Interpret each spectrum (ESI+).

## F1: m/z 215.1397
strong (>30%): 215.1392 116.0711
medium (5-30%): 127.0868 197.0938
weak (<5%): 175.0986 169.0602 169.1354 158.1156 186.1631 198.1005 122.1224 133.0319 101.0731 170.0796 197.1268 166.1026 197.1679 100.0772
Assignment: C10H19N2O3+; most likely C10H18N2O3 as [M+H]+. No structure assigned. Likely class: Carboxylic acids and derivatives. RT = 0.9 min.
Annotated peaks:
100.0772 C5H10NO+ (loss of C5H9NO2)
116.0711 C5H10NO2+ (loss of C5H9NO)
127.0868 C6H11N2O+ (loss of C4H8O2)
158.1156 C8H16NO2+ (loss of C2H3NO)
170.0796 C8H12NO3+ (loss of C2H7N)
197.1268 C10H17N2O2+ (loss of H2O)
215.1392 C10H19N2O3+ precursor

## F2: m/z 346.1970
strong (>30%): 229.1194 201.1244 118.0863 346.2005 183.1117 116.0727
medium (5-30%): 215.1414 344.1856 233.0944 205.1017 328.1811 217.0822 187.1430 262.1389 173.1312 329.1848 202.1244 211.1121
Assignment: Tentatively Glu-Val-Val, CC(C)C(NC(=O)C(NC(=O)C(N)CCC(=O)O)C(C)C)C(=O)O or a related isomer (C15H27N3O6, [M+H]+). RT = 1.2 min.
Annotated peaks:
118.0863 C5H12NO2+
173.1312 C13H17+ (loss of C2H11N3O6)
183.1117 C9H15N2O2+ (loss of C6H13NO4)
187.1430 C9H19N2O2+ (loss of C6H9NO4)
201.1244 C9H17N2O3+ (loss of C6H11NO3)
202.1244 C13H16NO+ (loss of C2H12N2O5)
217.0822 C8H13N2O5+ (loss of C7H15NO)
229.1194 C10H17N2O4+ (loss of C5H11NO2)
233.0944 C12H13N2O3+ (loss of C3H15NO3)
262.1389 C10H20N3O5+ (loss of C5H8O)
346.2005 C15H28N3O6+ precursor
Structure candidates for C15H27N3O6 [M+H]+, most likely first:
Glu-Val-Val, CC(C)C(NC(=O)C(NC(=O)C(N)CCC(=O)O)C(C)C)C(=O)O 0.36
other 0.64

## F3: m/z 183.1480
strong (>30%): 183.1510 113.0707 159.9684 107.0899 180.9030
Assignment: Ion formula probably C10H19N2O+. Possibly formed in the source. RT = 4.3 min

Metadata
Species: Staphylococcus capitis
Instrument: maXis
Study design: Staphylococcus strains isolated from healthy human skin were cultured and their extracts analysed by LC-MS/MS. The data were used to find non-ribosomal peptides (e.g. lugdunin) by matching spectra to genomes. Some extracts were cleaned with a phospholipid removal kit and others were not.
Setting: healthy human skin isolate
Medium: Tryptic Soy Broth
Extract: methanol
Material: bacterial culture supernatant extract
Project: Staphylococcus healthy skin isolates
